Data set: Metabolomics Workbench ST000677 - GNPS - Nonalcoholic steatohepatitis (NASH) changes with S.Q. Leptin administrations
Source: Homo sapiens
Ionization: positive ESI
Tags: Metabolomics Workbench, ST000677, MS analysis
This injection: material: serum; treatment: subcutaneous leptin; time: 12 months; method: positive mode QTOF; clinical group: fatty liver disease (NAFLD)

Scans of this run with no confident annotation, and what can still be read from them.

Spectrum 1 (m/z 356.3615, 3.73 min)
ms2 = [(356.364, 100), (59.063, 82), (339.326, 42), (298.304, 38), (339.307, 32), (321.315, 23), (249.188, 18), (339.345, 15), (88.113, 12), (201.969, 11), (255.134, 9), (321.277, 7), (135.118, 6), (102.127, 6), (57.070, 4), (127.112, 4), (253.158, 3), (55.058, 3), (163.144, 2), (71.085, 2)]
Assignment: Small ions: 127.112 C8H15O+, 102.127 C6H16N+, 57.070 C4H9+.

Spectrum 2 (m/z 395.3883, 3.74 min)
ms2 = [(395.386, 100, "C26H51O2+ precursor"), (377.379, 39, "C26H49O+ (loss of H2O)"), (359.369, 24, "C26H47+ (loss of 2 H2O)"), (149.131, 7), (153.127, 7, "C10H17O+"), (255.234, 7), (321.315, 5, "C22H41O+ (loss of C4H10O)"), (177.161, 5), (251.232, 5), (377.334, 5), (85.101, 5, "C6H13+"), (237.218, 5), (121.098, 5), (123.117, 5, "C9H15+"), (135.118, 5), (139.144, 5), (151.026, 5), (137.128, 4), (289.290, 4), (325.315, 4), (283.266, 4), (199.170, 4, "C12H23O2+ (loss of C14H28)"), (71.090, 4), (269.245, 4), (293.287, 3), (125.100, 3), (377.129, 3), (95.089, 3)]
Assignment: Ion formula probably C26H51O2+.
Chance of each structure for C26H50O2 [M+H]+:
5-docosyloxolan-2-one, CCCCCCCCCCCCCCCCCCCCCCC1CCC(=O)O1: 0.15
none of these: 0.85

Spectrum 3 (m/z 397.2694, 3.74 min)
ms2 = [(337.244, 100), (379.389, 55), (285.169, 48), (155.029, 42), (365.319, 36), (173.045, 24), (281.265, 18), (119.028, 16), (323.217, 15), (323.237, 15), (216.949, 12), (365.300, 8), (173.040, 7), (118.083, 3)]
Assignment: Ion formula probably C21H42KO4+. This ion alone may not settle the call.

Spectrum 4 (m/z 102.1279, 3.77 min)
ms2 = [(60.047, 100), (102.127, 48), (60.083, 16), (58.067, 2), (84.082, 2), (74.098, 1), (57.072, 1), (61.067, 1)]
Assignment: Ion formula probably C6H16N+.

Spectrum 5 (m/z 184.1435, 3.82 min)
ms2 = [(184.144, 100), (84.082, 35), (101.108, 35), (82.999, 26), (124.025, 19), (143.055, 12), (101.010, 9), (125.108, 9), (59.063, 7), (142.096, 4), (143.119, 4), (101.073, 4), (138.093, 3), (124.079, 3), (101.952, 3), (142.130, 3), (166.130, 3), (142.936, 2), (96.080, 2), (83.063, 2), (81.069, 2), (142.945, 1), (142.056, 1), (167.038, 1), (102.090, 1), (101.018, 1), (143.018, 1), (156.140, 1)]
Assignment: Ion formula probably C9H18N3O+. The call may need more than this one scan.

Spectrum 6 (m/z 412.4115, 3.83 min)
ms2 = [(395.387, 100, "C26H51O2+ (loss of NH3)"), (412.414, 22, "C26H54NO2+ precursor"), (151.148, 4), (377.344, 2), (123.116, 2), (394.382, 2), (109.100, 2), (69.071, 2), (111.118, 2), (88.113, 2), (125.133, 2), (395.115, 2), (395.300, 2), (377.396, 1), (97.100, 1), (137.133, 1), (380.311, 1), (83.086, 1), (95.088, 1), (193.195, 1), (100.111, 1), (149.131, 1), (258.173, 1), (165.162, 1), (371.157, 1)]
Assignment: Likely formula C26H50O2 ([M+NH4]+, ion C26H54NO2+). Likely class: Fatty Acyls.

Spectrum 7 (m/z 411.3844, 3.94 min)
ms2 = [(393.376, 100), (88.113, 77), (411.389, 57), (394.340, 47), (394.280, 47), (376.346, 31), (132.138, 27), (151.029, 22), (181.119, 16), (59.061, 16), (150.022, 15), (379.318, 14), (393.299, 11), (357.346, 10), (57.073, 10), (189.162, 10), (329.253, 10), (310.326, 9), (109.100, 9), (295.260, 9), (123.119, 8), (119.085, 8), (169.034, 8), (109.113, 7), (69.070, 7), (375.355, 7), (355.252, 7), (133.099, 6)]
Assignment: Losses from the precursor: H2O to 393.376, H2O + NH3 to 376.346. Small ions: 132.138 C7H18NO+, 119.085 C9H11+, 88.113 C5H14N+, 69.070 C5H9+.

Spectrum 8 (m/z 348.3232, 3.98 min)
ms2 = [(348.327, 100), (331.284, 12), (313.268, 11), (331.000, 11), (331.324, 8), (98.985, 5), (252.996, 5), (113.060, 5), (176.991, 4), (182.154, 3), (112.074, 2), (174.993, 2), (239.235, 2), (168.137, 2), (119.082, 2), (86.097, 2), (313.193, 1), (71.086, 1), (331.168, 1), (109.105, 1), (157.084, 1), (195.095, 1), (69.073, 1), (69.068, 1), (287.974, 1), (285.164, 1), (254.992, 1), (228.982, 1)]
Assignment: Ion formula probably C23H42NO+.

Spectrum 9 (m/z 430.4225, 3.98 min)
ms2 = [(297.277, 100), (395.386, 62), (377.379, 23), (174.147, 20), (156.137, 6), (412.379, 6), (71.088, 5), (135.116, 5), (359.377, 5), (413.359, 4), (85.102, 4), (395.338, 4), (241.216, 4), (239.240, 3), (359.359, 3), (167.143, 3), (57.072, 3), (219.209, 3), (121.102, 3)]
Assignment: Losses from the precursor: H2O + NH3 to 395.386. Candidate ion formulas, none certain: C26H56NO3+ (48% of fragment height).

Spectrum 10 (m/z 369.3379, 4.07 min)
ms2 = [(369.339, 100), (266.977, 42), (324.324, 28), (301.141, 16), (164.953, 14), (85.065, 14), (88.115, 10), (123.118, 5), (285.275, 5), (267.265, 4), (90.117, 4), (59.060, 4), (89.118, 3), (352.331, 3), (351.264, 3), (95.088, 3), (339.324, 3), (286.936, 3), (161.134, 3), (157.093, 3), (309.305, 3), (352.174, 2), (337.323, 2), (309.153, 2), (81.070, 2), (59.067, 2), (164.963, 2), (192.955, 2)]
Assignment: Small ions: 85.065 C5H9O+, 59.060 C2H7N2+.

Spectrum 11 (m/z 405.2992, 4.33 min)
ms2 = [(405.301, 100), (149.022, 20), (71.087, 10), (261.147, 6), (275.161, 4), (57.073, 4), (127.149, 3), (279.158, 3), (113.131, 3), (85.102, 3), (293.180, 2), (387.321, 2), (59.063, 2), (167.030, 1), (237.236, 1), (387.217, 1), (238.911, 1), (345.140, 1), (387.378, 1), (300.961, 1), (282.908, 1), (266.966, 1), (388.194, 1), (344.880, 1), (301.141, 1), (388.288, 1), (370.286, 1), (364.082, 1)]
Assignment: Small ions: 127.149 C9H19+, 85.102 C6H13+.

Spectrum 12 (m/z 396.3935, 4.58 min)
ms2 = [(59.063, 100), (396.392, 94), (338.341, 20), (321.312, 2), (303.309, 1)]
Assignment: Ion formula probably C24H50N3O+. This ion alone may not settle the call.

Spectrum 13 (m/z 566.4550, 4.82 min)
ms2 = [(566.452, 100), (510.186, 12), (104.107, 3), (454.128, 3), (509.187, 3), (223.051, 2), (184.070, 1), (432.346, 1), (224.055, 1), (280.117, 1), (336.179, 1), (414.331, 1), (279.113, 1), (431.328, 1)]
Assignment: Ion formula probably C30H65NO6P+.

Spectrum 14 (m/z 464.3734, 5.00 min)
ms2 = [(464.372, 100, "C28H50NO4+ precursor"), (74.097, 53, "C4H12N+"), (447.127, 8), (447.381, 6), (419.325, 6), (446.381, 6), (423.375, 5), (429.376, 5), (429.242, 3), (428.351, 3, "C28H46NO2+ (loss of 2 H2O)"), (149.024, 3), (447.117, 2), (431.088, 2), (429.083, 2), (279.124, 2), (149.066, 2), (423.396, 2), (419.308, 2), (404.159, 2), (88.122, 1), (57.071, 1), (446.356, 1), (423.305, 1), (419.287, 1), (417.309, 1), (391.286, 1), (59.067, 1)]
Assignment: Ion formula probably C28H50NO4+.

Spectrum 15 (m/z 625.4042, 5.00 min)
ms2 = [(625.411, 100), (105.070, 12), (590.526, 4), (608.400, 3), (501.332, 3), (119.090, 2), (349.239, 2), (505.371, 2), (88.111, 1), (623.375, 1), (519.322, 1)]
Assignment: Small ions: 105.070 C8H9+, 88.111 C5H14N+.

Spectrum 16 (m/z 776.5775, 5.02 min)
ms2 = [(776.573, 100, "C42H83NO9P+ precursor"), (184.072, 12, "C5H15NO4P+"), (758.561, 5), (716.476, 2), (746.319, 2), (186.085, 1), (714.746, 1), (758.587, 1), (149.034, 1), (715.710, 1)]
Assignment: Ion formula probably C42H83NO9P+. Likely class: Glycerophospholipids.

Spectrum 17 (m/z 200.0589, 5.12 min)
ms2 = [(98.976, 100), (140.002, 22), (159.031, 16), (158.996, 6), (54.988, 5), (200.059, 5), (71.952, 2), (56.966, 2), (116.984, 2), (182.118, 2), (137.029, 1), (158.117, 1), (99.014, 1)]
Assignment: Likely calcium adduct ion: CaC7H14NO3+.

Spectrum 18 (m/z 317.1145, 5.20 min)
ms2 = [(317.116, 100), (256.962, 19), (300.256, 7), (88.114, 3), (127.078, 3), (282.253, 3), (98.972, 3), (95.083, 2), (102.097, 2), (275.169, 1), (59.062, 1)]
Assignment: Ion formula probably C16H22KO4+. This ion alone may not settle the call.

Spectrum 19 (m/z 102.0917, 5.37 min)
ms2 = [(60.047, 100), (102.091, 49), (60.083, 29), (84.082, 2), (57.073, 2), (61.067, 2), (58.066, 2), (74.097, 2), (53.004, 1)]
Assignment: Ion formula probably C5H12NO+.
